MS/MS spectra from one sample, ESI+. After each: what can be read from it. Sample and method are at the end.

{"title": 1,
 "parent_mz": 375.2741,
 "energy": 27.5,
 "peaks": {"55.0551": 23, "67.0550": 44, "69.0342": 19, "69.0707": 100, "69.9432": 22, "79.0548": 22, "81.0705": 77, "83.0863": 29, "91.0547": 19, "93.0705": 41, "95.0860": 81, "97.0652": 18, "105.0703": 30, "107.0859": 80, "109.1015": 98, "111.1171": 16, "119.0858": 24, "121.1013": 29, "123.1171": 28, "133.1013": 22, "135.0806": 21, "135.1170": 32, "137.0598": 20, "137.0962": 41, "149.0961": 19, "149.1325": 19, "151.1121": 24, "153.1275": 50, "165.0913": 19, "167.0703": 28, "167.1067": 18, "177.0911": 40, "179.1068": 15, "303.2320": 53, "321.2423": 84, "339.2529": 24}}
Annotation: C20H39O6+; most likely C20H38O6 as [M+H]+. No structure assigned.
Annotated peaks: 339.2529: C20H35O4+ loss of 2 H2O; 321.2423: C20H33O3+ loss of 3 H2O; 303.2320: C20H31O2+ loss of H8O4; 179.1068: C11H15O2+; 177.0911: C11H13O2+; 167.1067: C10H15O2+; 167.0703: C9H11O3+; 165.0913: C10H13O2+; 153.1275: C10H17O+; 151.1121: C10H15O+; 149.1325: C11H17+; 149.0961: C10H13O+; 137.0962: C9H13O+; 137.0598: C8H9O2+; 135.1170: C10H15+; 135.0806: C9H11O+; 133.1013: C10H13+; 123.1171: C9H15+; 121.1013: C9H13+; 119.0858: C9H11+; 111.1171: C8H15+; 109.1015: C8H13+; 107.0859: C8H11+; 105.0703: C8H9+; 97.0652: C6H9O+; 95.0860: C7H11+; 93.0705: C7H9+; 91.0547: C7H7+; 83.0863: C6H11+; 81.0705: C6H9+; 79.0548: C6H7+; 69.0707: C5H9+; 69.0342: C4H5O+; 67.0550: C5H7+; 55.0551: C4H7+

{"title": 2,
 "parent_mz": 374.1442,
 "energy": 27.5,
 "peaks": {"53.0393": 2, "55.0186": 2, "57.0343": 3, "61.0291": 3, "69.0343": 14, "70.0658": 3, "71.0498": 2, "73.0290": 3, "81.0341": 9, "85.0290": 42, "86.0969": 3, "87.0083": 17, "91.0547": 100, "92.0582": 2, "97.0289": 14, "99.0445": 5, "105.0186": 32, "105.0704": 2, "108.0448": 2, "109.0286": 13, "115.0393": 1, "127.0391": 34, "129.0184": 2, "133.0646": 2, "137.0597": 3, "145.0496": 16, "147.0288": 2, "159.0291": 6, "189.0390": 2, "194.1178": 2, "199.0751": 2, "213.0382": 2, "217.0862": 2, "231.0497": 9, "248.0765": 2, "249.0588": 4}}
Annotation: [M+NH4]+ of C16H20O9; a weak lead is O=C(O)CC(=O)OCC1OC(OCc2ccccc2)C(O)C(O)C1O or something close to it.
Annotated peaks: 231.0497: C9H11O7+; 159.0291: C6H7O5+; 145.0496: C6H9O4+; 127.0391: C6H7O3+; 109.0286: C6H5O2+; 105.0186: C3H5O4+; 99.0445: C5H7O2+; 97.0289: C5H5O2+; 91.0547: C7H7+; 87.0083: C3H3O3+; 85.0290: C4H5O2+; 81.0341: C5H5O+; 69.0343: C4H5O+
Chance of each structure for C16H20O9 [M+NH4]+: O=C(O)CC(=O)OCC1OC(OCc2ccccc2)C(O)C(O)C1O: 0.56; not listed: 0.44

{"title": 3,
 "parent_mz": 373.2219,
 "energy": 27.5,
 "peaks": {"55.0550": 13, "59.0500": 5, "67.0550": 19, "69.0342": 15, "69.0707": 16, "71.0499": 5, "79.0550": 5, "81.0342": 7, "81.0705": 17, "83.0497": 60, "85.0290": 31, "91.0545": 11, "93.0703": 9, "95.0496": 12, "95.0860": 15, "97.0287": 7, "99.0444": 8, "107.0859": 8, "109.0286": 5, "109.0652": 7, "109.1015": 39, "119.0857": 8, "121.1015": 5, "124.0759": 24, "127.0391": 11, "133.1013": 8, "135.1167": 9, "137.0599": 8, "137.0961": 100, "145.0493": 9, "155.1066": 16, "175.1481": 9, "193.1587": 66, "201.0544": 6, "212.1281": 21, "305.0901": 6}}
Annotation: C19H33O7+; most likely C19H32O7 as [M+H]+. No structure assigned.
Annotated peaks: 201.0544: C12H9O3+; 193.1587: C13H21O+; 175.1481: C13H19+; 155.1066: C9H15O2+; 145.0493: C6H9O4+; 137.0961: C9H13O+; 137.0599: C8H9O2+; 135.1167: C10H15+; 133.1013: C10H13+; 127.0391: C6H7O3+; 121.1015: C9H13+; 119.0857: C9H11+; 109.1015: C8H13+; 109.0652: C7H9O+; 109.0286: C6H5O2+; 107.0859: C8H11+; 99.0444: C5H7O2+; 97.0287: C5H5O2+; 95.0860: C7H11+; 95.0496: C6H7O+; 93.0703: C7H9+; 91.0545: C7H7+; 85.0290: C4H5O2+; 83.0497: C5H7O+; 81.0705: C6H9+; 81.0342: C5H5O+; 79.0550: C6H7+; 71.0499: C4H7O+; 69.0707: C5H9+; 69.0342: C4H5O+; 67.0550: C5H7+; 59.0500: C3H7O+; 55.0550: C4H7+

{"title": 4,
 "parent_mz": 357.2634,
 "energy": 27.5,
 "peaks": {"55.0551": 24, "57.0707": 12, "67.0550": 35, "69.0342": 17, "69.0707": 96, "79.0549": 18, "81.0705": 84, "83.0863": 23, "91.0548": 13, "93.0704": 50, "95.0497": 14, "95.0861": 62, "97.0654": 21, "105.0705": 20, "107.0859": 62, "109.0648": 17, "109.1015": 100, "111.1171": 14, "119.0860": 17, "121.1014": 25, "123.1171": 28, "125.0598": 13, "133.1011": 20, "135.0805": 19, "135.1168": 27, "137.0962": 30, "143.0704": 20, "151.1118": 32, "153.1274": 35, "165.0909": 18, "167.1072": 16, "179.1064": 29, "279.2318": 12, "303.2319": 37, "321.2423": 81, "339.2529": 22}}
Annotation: C20H37O5+; most likely C20H36O5 as [M+H]+. No structure assigned.
Annotated peaks: 339.2529: C20H35O4+ loss of H2O; 321.2423: C20H33O3+ loss of 2 H2O; 303.2319: C20H31O2+ loss of 3 H2O; 279.2318: C18H31O2+ loss of C2H6O3; 179.1064: C11H15O2+; 167.1072: C10H15O2+; 165.0909: C10H13O2+; 153.1274: C10H17O+; 151.1118: C10H15O+; 143.0704: C7H11O3+; 137.0962: C9H13O+; 135.1168: C10H15+; 135.0805: C9H11O+; 133.1011: C10H13+; 125.0598: C7H9O2+; 123.1171: C9H15+; 121.1014: C9H13+; 119.0860: C9H11+; 111.1171: C8H15+; 109.1015: C8H13+; 109.0648: C7H9O+; 107.0859: C8H11+; 105.0705: C8H9+; 97.0654: C6H9O+; 95.0861: C7H11+; 95.0497: C6H7O+; 93.0704: C7H9+; 91.0548: C7H7+; 83.0863: C6H11+; 81.0705: C6H9+; 79.0549: C6H7+; 69.0707: C5H9+; 69.0342: C4H5O+; 67.0550: C5H7+; 57.0707: C4H9+; 55.0551: C4H7+

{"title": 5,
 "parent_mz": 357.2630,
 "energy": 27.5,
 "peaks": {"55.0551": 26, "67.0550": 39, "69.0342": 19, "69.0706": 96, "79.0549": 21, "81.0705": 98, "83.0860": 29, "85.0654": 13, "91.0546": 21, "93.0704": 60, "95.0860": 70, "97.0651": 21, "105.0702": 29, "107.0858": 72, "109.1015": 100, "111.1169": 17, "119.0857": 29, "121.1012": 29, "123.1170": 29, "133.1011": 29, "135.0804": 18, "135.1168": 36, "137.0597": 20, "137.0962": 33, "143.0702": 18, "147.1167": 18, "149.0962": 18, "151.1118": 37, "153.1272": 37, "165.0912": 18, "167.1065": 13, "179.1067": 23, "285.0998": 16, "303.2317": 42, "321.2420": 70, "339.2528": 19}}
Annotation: C20H37O5+; most likely C20H36O5 as [M+H]+. No structure assigned.
Annotated peaks: 339.2528: C20H35O4+ loss of H2O; 321.2420: C20H33O3+ loss of 2 H2O; 303.2317: C20H31O2+ loss of 3 H2O; 179.1067: C11H15O2+; 167.1065: C10H15O2+; 165.0912: C10H13O2+; 153.1272: C10H17O+; 151.1118: C10H15O+; 149.0962: C10H13O+; 147.1167: C11H15+; 143.0702: C7H11O3+; 137.0962: C9H13O+; 137.0597: C8H9O2+; 135.1168: C10H15+; 135.0804: C9H11O+; 133.1011: C10H13+; 123.1170: C9H15+; 121.1012: C9H13+; 119.0857: C9H11+; 111.1169: C8H15+; 109.1015: C8H13+; 107.0858: C8H11+; 105.0702: C8H9+; 97.0651: C6H9O+; 95.0860: C7H11+; 93.0704: C7H9+; 91.0546: C7H7+; 85.0654: C5H9O+; 83.0860: C6H11+; 81.0705: C6H9+; 79.0549: C6H7+; 69.0706: C5H9+; 69.0342: C4H5O+; 67.0550: C5H7+; 55.0551: C4H7+

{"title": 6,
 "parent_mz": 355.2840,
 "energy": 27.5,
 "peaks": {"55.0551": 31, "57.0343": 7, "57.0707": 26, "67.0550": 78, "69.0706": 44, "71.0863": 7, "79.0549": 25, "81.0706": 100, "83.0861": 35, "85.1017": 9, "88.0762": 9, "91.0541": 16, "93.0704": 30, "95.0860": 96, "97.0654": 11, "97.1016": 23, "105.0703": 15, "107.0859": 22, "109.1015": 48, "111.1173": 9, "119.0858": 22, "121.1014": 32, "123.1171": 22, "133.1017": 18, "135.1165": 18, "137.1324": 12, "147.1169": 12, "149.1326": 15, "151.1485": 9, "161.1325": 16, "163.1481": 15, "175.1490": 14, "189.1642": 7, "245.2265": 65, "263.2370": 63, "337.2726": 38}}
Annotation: C21H39O4+; most likely C21H38O4 as [M+H]+. No structure assigned.
Annotated peaks: 263.2370: C18H31O+ loss of C3H8O3; 245.2265: C18H29+; 189.1642: C14H21+; 175.1490: C13H19+; 163.1481: C12H19+; 161.1325: C12H17+; 151.1485: C11H19+; 149.1326: C11H17+; 147.1169: C11H15+; 137.1324: C10H17+; 135.1165: C10H15+; 133.1017: C10H13+; 123.1171: C9H15+; 121.1014: C9H13+; 119.0858: C9H11+; 111.1173: C8H15+; 109.1015: C8H13+; 107.0859: C8H11+; 105.0703: C8H9+; 97.1016: C7H13+; 97.0654: C6H9O+; 95.0860: C7H11+; 93.0704: C7H9+; 91.0541: C7H7+; 85.1017: C6H13+; 83.0861: C6H11+; 81.0706: C6H9+; 79.0549: C6H7+; 71.0863: C5H11+; 69.0706: C5H9+; 67.0550: C5H7+; 57.0707: C4H9+; 57.0343: C3H5O+; 55.0551: C4H7+

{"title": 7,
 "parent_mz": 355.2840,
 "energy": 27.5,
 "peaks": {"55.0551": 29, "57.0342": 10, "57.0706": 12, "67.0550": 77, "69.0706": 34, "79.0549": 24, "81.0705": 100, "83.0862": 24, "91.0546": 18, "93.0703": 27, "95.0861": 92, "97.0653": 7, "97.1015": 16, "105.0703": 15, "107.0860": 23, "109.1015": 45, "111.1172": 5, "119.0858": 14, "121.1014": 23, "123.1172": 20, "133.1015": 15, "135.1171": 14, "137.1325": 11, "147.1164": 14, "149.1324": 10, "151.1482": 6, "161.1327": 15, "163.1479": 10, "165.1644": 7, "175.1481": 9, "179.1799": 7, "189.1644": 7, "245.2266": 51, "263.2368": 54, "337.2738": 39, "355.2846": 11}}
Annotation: C21H39O4+; most likely C21H38O4 as [M+H]+. No structure assigned.
Annotated peaks: 355.2846: C21H39O4+ precursor; 337.2738: C21H37O3+ loss of H2O; 263.2368: C18H31O+ loss of C3H8O3; 245.2266: C18H29+; 189.1644: C14H21+; 179.1799: C13H23+; 175.1481: C13H19+; 165.1644: C12H21+; 163.1479: C12H19+; 161.1327: C12H17+; 151.1482: C11H19+; 149.1324: C11H17+; 147.1164: C11H15+; 137.1325: C10H17+; 135.1171: C10H15+; 133.1015: C10H13+; 123.1172: C9H15+; 121.1014: C9H13+; 119.0858: C9H11+; 111.1172: C8H15+; 109.1015: C8H13+; 107.0860: C8H11+; 105.0703: C8H9+; 97.1015: C7H13+; 97.0653: C6H9O+; 95.0861: C7H11+; 93.0703: C7H9+; 91.0546: C7H7+; 83.0862: C6H11+; 81.0705: C6H9+; 79.0549: C6H7+; 69.0706: C5H9+; 67.0550: C5H7+; 57.0706: C4H9+; 57.0342: C3H5O+; 55.0551: C4H7+

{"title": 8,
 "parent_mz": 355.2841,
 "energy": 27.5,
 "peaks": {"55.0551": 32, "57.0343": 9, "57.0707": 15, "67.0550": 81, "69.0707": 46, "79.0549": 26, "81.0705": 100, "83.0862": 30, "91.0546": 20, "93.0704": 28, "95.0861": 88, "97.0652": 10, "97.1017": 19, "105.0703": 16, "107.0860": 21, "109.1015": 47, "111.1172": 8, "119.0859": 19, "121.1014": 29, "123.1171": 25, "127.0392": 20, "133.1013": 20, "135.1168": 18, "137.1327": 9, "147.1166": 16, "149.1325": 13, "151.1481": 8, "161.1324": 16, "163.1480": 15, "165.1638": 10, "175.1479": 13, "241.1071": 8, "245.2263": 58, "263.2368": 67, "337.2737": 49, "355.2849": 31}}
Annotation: C21H39O4+; most likely C21H38O4 as [M+H]+. No structure assigned.
Annotated peaks: 355.2849: C21H39O4+ precursor; 337.2737: C21H37O3+ loss of H2O; 263.2368: C18H31O+ loss of C3H8O3; 245.2263: C18H29+; 175.1479: C13H19+; 165.1638: C12H21+; 163.1480: C12H19+; 161.1324: C12H17+; 151.1481: C11H19+; 149.1325: C11H17+; 147.1166: C11H15+; 137.1327: C10H17+; 135.1168: C10H15+; 133.1013: C10H13+; 127.0392: C6H7O3+; 123.1171: C9H15+; 121.1014: C9H13+; 119.0859: C9H11+; 111.1172: C8H15+; 109.1015: C8H13+; 107.0860: C8H11+; 105.0703: C8H9+; 97.1017: C7H13+; 97.0652: C6H9O+; 95.0861: C7H11+; 93.0704: C7H9+; 91.0546: C7H7+; 83.0862: C6H11+; 81.0705: C6H9+; 79.0549: C6H7+; 69.0707: C5H9+; 67.0550: C5H7+; 57.0707: C4H9+; 57.0343: C3H5O+; 55.0551: C4H7+

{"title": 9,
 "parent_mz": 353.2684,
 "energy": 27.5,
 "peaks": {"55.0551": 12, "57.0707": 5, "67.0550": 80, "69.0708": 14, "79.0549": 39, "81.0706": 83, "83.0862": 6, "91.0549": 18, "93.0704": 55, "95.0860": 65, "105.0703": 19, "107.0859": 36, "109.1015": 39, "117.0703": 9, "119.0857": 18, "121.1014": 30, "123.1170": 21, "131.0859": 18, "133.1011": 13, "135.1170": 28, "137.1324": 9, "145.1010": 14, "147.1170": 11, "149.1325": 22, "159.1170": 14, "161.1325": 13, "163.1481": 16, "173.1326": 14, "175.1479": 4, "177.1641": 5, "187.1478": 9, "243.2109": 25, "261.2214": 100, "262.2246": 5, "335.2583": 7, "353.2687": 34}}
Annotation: A weak lead: MG 18:3, C21H36O4, [M+H]+.
Annotated peaks: 353.2687: C21H37O4+ precursor; 335.2583: C21H35O3+ loss of H2O; 261.2214: C18H29O+ loss of C3H8O3; 243.2109: C18H27+; 187.1478: C14H19+; 177.1641: C13H21+; 175.1479: C13H19+; 173.1326: C13H17+; 163.1481: C12H19+; 161.1325: C12H17+; 159.1170: C12H15+; 149.1325: C11H17+; 147.1170: C11H15+; 145.1010: C11H13+; 137.1324: C10H17+; 135.1170: C10H15+; 133.1011: C10H13+; 131.0859: C10H11+; 123.1170: C9H15+; 121.1014: C9H13+; 119.0857: C9H11+; 117.0703: C9H9+; 109.1015: C8H13+; 107.0859: C8H11+; 105.0703: C8H9+; 95.0860: C7H11+; 93.0704: C7H9+; 91.0549: C7H7+; 83.0862: C6H11+; 81.0706: C6H9+; 79.0549: C6H7+; 69.0708: C5H9+; 67.0550: C5H7+; 57.0707: C4H9+; 55.0551: C4H7+

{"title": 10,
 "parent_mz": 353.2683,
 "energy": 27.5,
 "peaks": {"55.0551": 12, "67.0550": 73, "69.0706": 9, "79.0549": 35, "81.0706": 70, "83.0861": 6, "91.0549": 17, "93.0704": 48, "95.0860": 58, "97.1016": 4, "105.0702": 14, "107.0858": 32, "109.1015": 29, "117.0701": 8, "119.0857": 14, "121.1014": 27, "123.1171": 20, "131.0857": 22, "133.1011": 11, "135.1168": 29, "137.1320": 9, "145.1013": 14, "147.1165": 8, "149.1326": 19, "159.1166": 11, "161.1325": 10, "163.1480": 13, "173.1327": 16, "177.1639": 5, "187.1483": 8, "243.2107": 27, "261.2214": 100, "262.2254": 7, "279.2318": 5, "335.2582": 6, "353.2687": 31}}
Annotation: A weak lead: MG 18:3, C21H36O4, [M+H]+.
Annotated peaks: 353.2687: C21H37O4+ precursor; 335.2582: C21H35O3+ loss of H2O; 279.2318: C18H31O2+ loss of C3H6O2; 261.2214: C18H29O+ loss of C3H8O3; 243.2107: C18H27+; 187.1483: C14H19+; 177.1639: C13H21+; 173.1327: C13H17+; 163.1480: C12H19+; 161.1325: C12H17+; 159.1166: C12H15+; 149.1326: C11H17+; 147.1165: C11H15+; 145.1013: C11H13+; 137.1320: C10H17+; 135.1168: C10H15+; 133.1011: C10H13+; 131.0857: C10H11+; 123.1171: C9H15+; 121.1014: C9H13+; 119.0857: C9H11+; 117.0701: C9H9+; 109.1015: C8H13+; 107.0858: C8H11+; 105.0702: C8H9+; 95.0860: C7H11+; 93.0704: C7H9+; 91.0549: C7H7+; 83.0861: C6H11+; 81.0706: C6H9+; 79.0549: C6H7+; 69.0706: C5H9+; 67.0550: C5H7+; 55.0551: C4H7+

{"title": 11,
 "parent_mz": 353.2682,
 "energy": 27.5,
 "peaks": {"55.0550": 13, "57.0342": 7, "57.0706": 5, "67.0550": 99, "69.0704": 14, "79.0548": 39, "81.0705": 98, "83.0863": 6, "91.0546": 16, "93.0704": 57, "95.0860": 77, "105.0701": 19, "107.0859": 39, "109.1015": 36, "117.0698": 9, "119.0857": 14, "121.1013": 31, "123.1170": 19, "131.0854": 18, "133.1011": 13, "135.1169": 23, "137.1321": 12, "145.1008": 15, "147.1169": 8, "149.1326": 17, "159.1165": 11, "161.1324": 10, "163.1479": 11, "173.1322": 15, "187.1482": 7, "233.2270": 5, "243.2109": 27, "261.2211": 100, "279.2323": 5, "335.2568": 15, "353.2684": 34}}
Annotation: A weak lead: MG 18:3, C21H36O4, [M+H]+.
Annotated peaks: 353.2684: C21H37O4+ precursor; 279.2323: C18H31O2+ loss of C3H6O2; 261.2211: C18H29O+ loss of C3H8O3; 243.2109: C18H27+; 233.2270: C17H29+; 187.1482: C14H19+; 173.1322: C13H17+; 163.1479: C12H19+; 161.1324: C12H17+; 159.1165: C12H15+; 149.1326: C11H17+; 147.1169: C11H15+; 145.1008: C11H13+; 137.1321: C10H17+; 135.1169: C10H15+; 133.1011: C10H13+; 131.0854: C10H11+; 123.1170: C9H15+; 121.1013: C9H13+; 119.0857: C9H11+; 117.0698: C9H9+; 109.1015: C8H13+; 107.0859: C8H11+; 105.0701: C8H9+; 95.0860: C7H11+; 93.0704: C7H9+; 91.0546: C7H7+; 83.0863: C6H11+; 81.0705: C6H9+; 79.0548: C6H7+; 69.0704: C5H9+; 67.0550: C5H7+; 57.0706: C4H9+; 57.0342: C3H5O+; 55.0550: C4H7+

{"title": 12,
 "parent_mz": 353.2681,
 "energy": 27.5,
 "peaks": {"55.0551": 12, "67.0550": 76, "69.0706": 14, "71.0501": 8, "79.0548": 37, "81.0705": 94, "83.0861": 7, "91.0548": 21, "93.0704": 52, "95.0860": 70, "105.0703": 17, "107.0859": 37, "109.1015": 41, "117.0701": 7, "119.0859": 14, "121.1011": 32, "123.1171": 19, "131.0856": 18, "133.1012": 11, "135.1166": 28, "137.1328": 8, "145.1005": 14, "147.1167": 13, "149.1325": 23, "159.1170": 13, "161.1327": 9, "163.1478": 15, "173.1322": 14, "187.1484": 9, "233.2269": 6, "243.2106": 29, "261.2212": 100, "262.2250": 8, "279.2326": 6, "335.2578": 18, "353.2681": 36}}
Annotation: A weak lead: MG 18:3, C21H36O4, [M+H]+.
Annotated peaks: 353.2681: C21H37O4+ precursor; 335.2578: C21H35O3+ loss of H2O; 279.2326: C18H31O2+ loss of C3H6O2; 261.2212: C18H29O+ loss of C3H8O3; 243.2106: C18H27+; 233.2269: C17H29+; 187.1484: C14H19+; 173.1322: C13H17+; 163.1478: C12H19+; 161.1327: C12H17+; 159.1170: C12H15+; 149.1325: C11H17+; 147.1167: C11H15+; 145.1005: C11H13+; 137.1328: C10H17+; 135.1166: C10H15+; 133.1012: C10H13+; 131.0856: C10H11+; 123.1171: C9H15+; 121.1011: C9H13+; 119.0859: C9H11+; 117.0701: C9H9+; 109.1015: C8H13+; 107.0859: C8H11+; 105.0703: C8H9+; 95.0860: C7H11+; 93.0704: C7H9+; 91.0548: C7H7+; 83.0861: C6H11+; 81.0705: C6H9+; 79.0548: C6H7+; 71.0501: C4H7O+; 69.0706: C5H9+; 67.0550: C5H7+; 55.0551: C4H7+

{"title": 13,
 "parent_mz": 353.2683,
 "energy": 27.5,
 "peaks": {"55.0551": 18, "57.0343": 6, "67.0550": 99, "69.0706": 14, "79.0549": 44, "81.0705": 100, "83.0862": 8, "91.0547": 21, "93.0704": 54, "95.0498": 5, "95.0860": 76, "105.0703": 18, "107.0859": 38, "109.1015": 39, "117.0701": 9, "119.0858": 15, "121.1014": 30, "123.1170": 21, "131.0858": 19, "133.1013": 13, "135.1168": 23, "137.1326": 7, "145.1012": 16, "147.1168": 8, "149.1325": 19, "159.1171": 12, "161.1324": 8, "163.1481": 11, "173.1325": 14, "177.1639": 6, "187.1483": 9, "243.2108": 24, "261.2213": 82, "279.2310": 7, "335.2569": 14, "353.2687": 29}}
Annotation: A weak lead: MG 18:3, C21H36O4, [M+H]+.
Annotated peaks: 353.2687: C21H37O4+ precursor; 261.2213: C18H29O+ loss of C3H8O3; 243.2108: C18H27+; 187.1483: C14H19+; 177.1639: C13H21+; 173.1325: C13H17+; 163.1481: C12H19+; 161.1324: C12H17+; 159.1171: C12H15+; 149.1325: C11H17+; 147.1168: C11H15+; 145.1012: C11H13+; 137.1326: C10H17+; 135.1168: C10H15+; 133.1013: C10H13+; 131.0858: C10H11+; 123.1170: C9H15+; 121.1014: C9H13+; 119.0858: C9H11+; 117.0701: C9H9+; 109.1015: C8H13+; 107.0859: C8H11+; 105.0703: C8H9+; 95.0860: C7H11+; 95.0498: C6H7O+; 93.0704: C7H9+; 91.0547: C7H7+; 83.0862: C6H11+; 81.0705: C6H9+; 79.0549: C6H7+; 69.0706: C5H9+; 67.0550: C5H7+; 57.0343: C3H5O+; 55.0551: C4H7+

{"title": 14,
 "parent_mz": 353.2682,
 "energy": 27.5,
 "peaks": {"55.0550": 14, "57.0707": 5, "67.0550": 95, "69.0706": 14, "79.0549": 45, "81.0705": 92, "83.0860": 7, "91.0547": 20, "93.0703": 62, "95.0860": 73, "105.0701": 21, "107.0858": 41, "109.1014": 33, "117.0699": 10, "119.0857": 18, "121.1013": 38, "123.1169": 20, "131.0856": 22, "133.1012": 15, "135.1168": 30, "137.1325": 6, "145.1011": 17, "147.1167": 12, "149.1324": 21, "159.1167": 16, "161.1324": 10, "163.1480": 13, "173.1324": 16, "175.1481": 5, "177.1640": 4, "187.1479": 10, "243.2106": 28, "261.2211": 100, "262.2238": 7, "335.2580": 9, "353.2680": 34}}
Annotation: A weak lead: MG 18:3, C21H36O4, [M+H]+.
Annotated peaks: 353.2680: C21H37O4+ precursor; 335.2580: C21H35O3+ loss of H2O; 261.2211: C18H29O+ loss of C3H8O3; 243.2106: C18H27+; 187.1479: C14H19+; 177.1640: C13H21+; 175.1481: C13H19+; 173.1324: C13H17+; 163.1480: C12H19+; 161.1324: C12H17+; 159.1167: C12H15+; 149.1324: C11H17+; 147.1167: C11H15+; 145.1011: C11H13+; 137.1325: C10H17+; 135.1168: C10H15+; 133.1012: C10H13+; 131.0856: C10H11+; 123.1169: C9H15+; 121.1013: C9H13+; 119.0857: C9H11+; 117.0699: C9H9+; 109.1014: C8H13+; 107.0858: C8H11+; 105.0701: C8H9+; 95.0860: C7H11+; 93.0703: C7H9+; 91.0547: C7H7+; 83.0860: C6H11+; 81.0705: C6H9+; 79.0549: C6H7+; 69.0706: C5H9+; 67.0550: C5H7+; 57.0707: C4H9+; 55.0550: C4H7+

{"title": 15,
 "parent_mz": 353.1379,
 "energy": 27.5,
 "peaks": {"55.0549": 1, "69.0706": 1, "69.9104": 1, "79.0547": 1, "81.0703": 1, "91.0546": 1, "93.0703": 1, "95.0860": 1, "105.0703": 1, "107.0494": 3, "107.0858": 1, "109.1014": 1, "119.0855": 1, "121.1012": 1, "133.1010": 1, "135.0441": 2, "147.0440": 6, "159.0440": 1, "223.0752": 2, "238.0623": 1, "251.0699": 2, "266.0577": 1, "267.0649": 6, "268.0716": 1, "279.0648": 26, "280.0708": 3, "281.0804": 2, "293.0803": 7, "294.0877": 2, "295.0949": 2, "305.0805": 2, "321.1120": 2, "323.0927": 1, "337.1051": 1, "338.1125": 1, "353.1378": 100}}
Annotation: Tentative composition C21H21O5+.
Annotated peaks: 353.1378: C21H21O5+ precursor; 323.0927: C19H15O5+ loss of C2H6; 321.1120: C20H17O4+ loss of CH4O; 305.0805: C19H13O4+ loss of C2H8O; 293.0803: C18H13O4+ loss of C3H8O; 281.0804: C17H13O4+ loss of C4H8O; 279.0648: C17H11O4+ loss of C4H10O; 267.0649: C16H11O4+ loss of C5H10O; 251.0699: C16H11O3+; 223.0752: C15H11O2+; 147.0440: C9H7O2+; 135.0441: C8H7O2+; 121.1012: C9H13+; 109.1014: C8H13+; 107.0858: C8H11+; 107.0494: C7H7O+; 105.0703: C8H9+; 95.0860: C7H11+; 93.0703: C7H9+; 81.0703: C6H9+; 69.0706: C5H9+

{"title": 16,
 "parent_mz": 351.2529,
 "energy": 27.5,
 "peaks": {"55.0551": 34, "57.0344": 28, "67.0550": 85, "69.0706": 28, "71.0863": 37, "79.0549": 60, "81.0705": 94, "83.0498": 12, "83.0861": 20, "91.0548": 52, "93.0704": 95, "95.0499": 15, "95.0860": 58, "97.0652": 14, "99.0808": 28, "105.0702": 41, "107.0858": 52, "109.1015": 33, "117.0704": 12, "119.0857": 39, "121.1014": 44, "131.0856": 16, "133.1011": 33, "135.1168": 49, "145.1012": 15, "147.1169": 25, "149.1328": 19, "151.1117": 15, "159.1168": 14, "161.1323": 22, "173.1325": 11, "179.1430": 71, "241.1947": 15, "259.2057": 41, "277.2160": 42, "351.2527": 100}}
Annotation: A weak lead: MG 18:3;O, C21H36O5, [M+H-H2O]+.
Annotated peaks: 351.2527: C21H35O4+ precursor; 277.2160: C18H29O2+ loss of C3H6O2; 259.2057: C18H27O+ loss of C3H8O3; 241.1947: C18H25+; 179.1430: C12H19O+; 173.1325: C13H17+; 161.1323: C12H17+; 159.1168: C12H15+; 151.1117: C10H15O+; 149.1328: C11H17+; 147.1169: C11H15+; 145.1012: C11H13+; 135.1168: C10H15+; 133.1011: C10H13+; 131.0856: C10H11+; 121.1014: C9H13+; 119.0857: C9H11+; 117.0704: C9H9+; 109.1015: C8H13+; 107.0858: C8H11+; 105.0702: C8H9+; 99.0808: C6H11O+; 97.0652: C6H9O+; 95.0860: C7H11+; 95.0499: C6H7O+; 93.0704: C7H9+; 91.0548: C7H7+; 83.0861: C6H11+; 83.0498: C5H7O+; 81.0705: C6H9+; 79.0549: C6H7+; 71.0863: C5H11+; 69.0706: C5H9+; 67.0550: C5H7+; 57.0344: C3H5O+; 55.0551: C4H7+

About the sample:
Study organism: Lespedeza thunbergii subsp. Formosa
Instrument: Q Exactive
Data set: Reference metabolome of Lespedeza thunbergii subsp. Formosa, several tissues, redundant spectra removed
